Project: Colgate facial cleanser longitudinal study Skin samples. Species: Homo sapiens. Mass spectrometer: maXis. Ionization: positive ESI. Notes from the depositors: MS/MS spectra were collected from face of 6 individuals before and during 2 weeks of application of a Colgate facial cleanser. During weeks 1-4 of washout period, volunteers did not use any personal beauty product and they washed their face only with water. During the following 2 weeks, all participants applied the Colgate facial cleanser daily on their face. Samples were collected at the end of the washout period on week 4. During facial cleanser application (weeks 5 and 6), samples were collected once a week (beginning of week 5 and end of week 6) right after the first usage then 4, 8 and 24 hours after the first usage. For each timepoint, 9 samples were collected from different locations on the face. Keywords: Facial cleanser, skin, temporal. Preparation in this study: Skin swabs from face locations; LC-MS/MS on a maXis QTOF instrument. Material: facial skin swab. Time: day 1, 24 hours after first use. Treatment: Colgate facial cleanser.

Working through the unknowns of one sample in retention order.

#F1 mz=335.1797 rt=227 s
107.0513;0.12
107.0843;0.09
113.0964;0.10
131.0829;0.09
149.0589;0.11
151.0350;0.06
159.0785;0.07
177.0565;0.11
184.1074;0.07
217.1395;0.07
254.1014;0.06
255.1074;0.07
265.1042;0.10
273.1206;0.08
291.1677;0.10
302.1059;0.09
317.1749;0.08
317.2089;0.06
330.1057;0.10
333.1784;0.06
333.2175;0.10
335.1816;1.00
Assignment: Ion formula probably C17H28NaO5+. This scan alone may not settle the call.

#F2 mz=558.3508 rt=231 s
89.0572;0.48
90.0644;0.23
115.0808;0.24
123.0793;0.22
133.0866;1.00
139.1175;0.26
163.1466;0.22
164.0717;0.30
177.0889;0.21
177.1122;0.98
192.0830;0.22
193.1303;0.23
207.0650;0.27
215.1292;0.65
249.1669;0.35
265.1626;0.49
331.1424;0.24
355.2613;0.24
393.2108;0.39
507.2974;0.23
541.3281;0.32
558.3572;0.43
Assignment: Ion formula probably C27H54NNaO7P+. This spectrum alone may not be enough to confirm it.

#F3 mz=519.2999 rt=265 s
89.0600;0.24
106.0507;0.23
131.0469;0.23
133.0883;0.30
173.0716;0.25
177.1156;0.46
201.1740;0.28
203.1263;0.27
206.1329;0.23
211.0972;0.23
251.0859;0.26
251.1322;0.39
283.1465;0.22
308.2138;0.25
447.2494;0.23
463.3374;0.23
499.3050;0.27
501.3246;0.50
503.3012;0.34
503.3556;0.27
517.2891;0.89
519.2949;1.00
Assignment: Small ions: 89.0600 C4H9O2+. Often a marker: 89.0600 (polyethylene glycol unit); isomers are possible.
